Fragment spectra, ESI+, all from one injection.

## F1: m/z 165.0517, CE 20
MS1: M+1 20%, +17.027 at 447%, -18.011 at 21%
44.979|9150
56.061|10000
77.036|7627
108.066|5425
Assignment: Best ion formula, uncertain: C9H9O3+. This scan alone may not settle the call. Some main peaks are unassigned, so the spectrum may be mixed. Retention time: 4.2 min.

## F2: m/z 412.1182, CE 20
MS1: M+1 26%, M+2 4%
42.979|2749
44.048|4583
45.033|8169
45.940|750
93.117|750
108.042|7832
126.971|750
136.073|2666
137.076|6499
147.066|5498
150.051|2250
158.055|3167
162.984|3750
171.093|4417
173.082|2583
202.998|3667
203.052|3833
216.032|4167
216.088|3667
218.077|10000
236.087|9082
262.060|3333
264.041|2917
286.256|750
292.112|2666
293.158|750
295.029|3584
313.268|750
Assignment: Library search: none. No formula scored well. Neutral losses: C6H8O6 to 236.087. By mass alone: 45.033 C2H5O+, 44.048 C2H6N+. Retention time: 4.2 min.

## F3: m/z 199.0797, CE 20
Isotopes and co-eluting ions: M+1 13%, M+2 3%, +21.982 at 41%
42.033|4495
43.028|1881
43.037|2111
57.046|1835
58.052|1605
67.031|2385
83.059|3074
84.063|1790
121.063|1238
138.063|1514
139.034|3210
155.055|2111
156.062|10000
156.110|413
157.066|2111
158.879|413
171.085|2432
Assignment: Ion C7H11N4O3+, likely [M+H]+ of C7H10N4O3; structure open. This scan alone may not settle the call. Retention time: 4.2 min.
Assigned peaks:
  42.033: C2H4N+
  57.046: C2H5N2+
  67.031: C3H3N2+
  83.059: C4H7N2+
  155.055: C5H7N4O2+
  171.085: C6H11N4O2+

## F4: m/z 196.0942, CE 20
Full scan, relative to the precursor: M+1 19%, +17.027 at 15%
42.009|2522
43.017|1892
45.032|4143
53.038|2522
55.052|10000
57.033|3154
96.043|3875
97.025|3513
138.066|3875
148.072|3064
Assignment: Best ion formula, uncertain: C10H14NO3+. This scan alone may not settle the call. Retention time: 4.2 min.
Assigned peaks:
  43.017: C2H3O+
  45.032: C2H5O+
  53.038: C4H5+
  55.052: C4H7+
  57.033: C3H5O+
  96.043: C5H6NO+

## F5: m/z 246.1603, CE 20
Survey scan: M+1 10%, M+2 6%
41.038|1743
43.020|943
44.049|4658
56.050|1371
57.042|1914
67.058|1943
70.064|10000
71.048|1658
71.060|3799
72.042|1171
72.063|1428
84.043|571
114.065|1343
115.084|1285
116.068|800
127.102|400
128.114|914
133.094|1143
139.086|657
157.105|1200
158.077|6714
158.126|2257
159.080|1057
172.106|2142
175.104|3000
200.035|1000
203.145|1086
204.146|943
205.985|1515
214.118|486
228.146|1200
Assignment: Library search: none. No formula scored well. By mass alone: 158.126 C7H16N3O+, 71.060 C3H7N2+, 70.064 C4H8N+, 56.050 C3H6N+, 44.049 C2H6N+, 41.038 C3H5+. Commonly read as 70.064 (proline immonium), though other structures fit. Retention time: 4.2 min.

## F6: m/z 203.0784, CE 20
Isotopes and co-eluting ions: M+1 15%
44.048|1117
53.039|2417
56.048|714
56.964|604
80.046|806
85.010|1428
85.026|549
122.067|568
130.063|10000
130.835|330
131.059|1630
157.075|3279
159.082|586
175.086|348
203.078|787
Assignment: Ion C11H11N2O2+, likely [M+H]+ of C11H10N2O2; structure open. This scan alone may not settle the call. Retention time: 4.2 min.
Chance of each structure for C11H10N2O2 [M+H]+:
  Imino-tryptophan, N=C(Cc1c[nH]c2ccccc12)C(=O)O (9%)
  2-(1H-1,4-benzodiazepin-3-yl)acetic acid, O=C(O)CC1=CNc2ccccc2C=N1 (3%)
  not listed (88%)
Assigned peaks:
  44.048: C2H6N+
  53.039: C4H5+
  56.048: C3H6N+
  85.026: C4H5O2+
  130.063: C9H8N+
  131.059: C8H7N2+
  157.075: C10H9N2+
  203.078: C11H11N2O2+ (precursor)

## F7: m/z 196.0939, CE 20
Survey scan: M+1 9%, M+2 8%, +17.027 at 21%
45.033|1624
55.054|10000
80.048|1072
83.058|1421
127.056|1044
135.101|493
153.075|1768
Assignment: Best ion formula, uncertain: C10H14NO3+. This scan alone may not settle the call. Retention time: 4.1 min.
Assigned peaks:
  45.033: C2H5O+
  55.054: C4H7+
  80.048: C5H6N+

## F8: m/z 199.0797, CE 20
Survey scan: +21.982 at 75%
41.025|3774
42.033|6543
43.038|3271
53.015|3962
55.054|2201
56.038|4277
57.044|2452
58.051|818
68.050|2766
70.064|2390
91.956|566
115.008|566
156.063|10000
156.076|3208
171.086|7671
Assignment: Ion C7H11N4O3+, likely [M+H]+ of C7H10N4O3; structure open. This scan alone may not settle the call. Retention time: 4.1 min.
Assigned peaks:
  42.033: C2H4N+
  53.015: C2HN2+
  55.054: C4H7+
  57.044: C2H5N2+
  68.050: C4H6N+
  70.064: C4H8N+
  156.076: C6H10N3O2+
  171.086: C6H11N4O2+

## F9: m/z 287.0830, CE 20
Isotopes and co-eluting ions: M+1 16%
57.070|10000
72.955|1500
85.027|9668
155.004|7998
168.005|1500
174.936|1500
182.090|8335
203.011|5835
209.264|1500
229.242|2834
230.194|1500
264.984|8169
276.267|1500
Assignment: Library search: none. Formula candidates: C9H16N2NaO7+ (score 0.10, explains 50%). By mass alone: 57.070 C4H9+. Retention time: 4.2 min.

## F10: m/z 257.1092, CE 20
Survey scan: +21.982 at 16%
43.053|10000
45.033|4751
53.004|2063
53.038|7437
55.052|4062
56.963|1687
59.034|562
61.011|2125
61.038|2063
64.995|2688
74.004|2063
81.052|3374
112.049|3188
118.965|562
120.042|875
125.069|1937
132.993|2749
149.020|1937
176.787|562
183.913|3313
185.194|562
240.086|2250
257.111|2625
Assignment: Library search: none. Formula candidates: C11H17N2O5+ (score 0.35, explains 54%). Neutral losses: C5H8O4 to 125.069. By mass alone: 45.033 C2H5O+, 43.053 C3H7+. Retention time: 4.2 min.

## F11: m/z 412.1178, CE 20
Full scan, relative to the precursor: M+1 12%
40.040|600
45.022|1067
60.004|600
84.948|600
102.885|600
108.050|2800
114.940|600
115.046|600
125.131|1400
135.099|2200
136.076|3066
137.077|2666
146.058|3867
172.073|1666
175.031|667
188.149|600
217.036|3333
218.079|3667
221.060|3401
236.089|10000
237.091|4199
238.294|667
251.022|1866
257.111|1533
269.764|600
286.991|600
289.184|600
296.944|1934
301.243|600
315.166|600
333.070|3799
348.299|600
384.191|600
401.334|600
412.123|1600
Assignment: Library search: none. No formula scored well. Neutral losses: C6H8O6 to 236.089. By mass alone: 125.131 C9H17+. Retention time: 4.2 min.

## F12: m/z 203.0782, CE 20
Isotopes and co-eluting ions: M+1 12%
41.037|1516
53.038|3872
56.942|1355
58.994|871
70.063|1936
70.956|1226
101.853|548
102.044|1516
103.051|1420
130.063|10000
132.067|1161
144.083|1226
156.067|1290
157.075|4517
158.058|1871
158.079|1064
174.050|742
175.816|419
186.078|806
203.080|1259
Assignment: Best ion formula, uncertain: C11H11N2O2+. This scan alone may not settle the call. Retention time: 4.2 min.
Assigned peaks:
  41.037: C3H5+
  53.038: C4H5+
  103.051: C3H7N2O2+
  130.063: C9H8N+
  157.075: C10H9N2+
  158.058: C10H8NO+
  203.080: C11H11N2O2+ (precursor)

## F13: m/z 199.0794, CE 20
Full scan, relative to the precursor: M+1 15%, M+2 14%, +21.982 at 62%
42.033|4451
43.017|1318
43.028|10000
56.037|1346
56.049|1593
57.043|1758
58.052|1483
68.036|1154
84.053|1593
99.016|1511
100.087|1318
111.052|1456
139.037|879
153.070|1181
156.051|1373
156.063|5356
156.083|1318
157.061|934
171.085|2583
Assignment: Ion C7H11N4O3+, likely [M+H]+ of C7H10N4O3; structure open. This scan alone may not settle the call. Retention time: 4.2 min.
Assigned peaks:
  42.033: C2H4N+
  43.017: C2H3O+
  56.049: C3H6N+
  57.043: C2H5N2+
  84.053: C3H6N3+
  100.087: C4H10N3+
  157.061: C6H9N2O3+
  171.085: C6H11N4O2+

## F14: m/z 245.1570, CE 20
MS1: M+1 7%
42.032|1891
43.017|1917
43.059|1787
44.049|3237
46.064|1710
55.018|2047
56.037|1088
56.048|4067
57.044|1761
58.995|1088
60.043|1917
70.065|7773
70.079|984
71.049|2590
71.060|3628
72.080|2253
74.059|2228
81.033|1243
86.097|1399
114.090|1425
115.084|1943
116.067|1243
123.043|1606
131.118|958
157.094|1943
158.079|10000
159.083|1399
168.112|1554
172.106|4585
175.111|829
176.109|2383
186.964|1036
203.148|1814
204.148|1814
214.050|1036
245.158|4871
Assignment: Ion C10H21N4O3+, likely [M+H]+ of C10H20N4O3; structure open. Retention time: 4.2 min.
Chance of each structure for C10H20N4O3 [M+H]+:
  CN=C(NC)NCCCC(NC(C)=O)C(=O)O (in silico) (21%)
  not listed (79%)
Assigned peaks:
  42.032: C2H4N+
  43.017: C2H3O+
  44.049: C2H6N+
  46.064: C2H8N+
  55.018: C3H3O+
  56.048: C3H6N+
  57.044: C2H5N2+
  70.065: C4H8N+
  71.049: C4H7O+
  71.060: C3H7N2+
  72.080: C4H10N+
  74.059: C3H8NO+
  81.033: C5H5O+
  86.097: C5H12N+
  114.090: C6H12NO+
  115.084: C5H11N2O+
  123.043: C7H7O2+
  131.118: C6H15N2O+
  157.094: C7H13N2O2+
  168.112: C8H14N3O+
  172.106: C7H14N3O2+
  203.148: C8H19N4O2+
  245.158: C10H21N4O3+ (precursor)

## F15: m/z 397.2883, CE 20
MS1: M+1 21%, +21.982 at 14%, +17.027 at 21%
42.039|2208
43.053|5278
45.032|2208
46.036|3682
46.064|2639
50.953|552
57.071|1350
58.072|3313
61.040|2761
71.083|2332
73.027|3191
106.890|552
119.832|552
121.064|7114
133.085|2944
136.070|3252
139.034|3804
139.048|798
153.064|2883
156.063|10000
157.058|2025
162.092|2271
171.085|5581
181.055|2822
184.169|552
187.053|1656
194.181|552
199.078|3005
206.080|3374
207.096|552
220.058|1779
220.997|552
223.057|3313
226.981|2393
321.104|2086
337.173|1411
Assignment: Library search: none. No formula scored well. By mass alone: 73.027 C3H5O2+, 71.083 C5H11+, 57.071 C4H9+, 46.064 C2H8N+, 45.032 C2H5O+, 43.053 C3H7+. Retention time: 4.2 min.

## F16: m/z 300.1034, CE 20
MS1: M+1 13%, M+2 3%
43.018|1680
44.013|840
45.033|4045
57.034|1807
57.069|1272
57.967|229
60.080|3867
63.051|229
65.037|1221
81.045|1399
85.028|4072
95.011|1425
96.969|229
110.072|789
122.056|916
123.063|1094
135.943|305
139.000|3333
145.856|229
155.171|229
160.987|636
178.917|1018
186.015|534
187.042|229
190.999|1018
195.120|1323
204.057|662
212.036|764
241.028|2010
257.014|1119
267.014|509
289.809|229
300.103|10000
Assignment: Ion C13H18NO7+, likely [M+H]+ of C13H17NO7; structure open. This scan alone may not settle the call. Retention time: 4.2 min.
Assigned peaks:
  43.018: C2H3O+
  44.013: CH2NO+
  45.033: C2H5O+
  57.034: C3H5O+
  57.069: C4H9+
  60.080: C3H10N+
  65.037: C5H5+
  85.028: C4H5O2+
  95.011: C5H3O2+

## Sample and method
Source: Homo sapiens
Instrument: Bruker TIMS tof MS
This injection: extract: untreated raw urine; material: urine; factor: Metabolite peak Area; sample source: Urine; chromatography: Reversed phase; Bruker Intensity Solo 1.8 C18-2 (2.1 × 100 mm 1.8 μm 90 Å)
Project: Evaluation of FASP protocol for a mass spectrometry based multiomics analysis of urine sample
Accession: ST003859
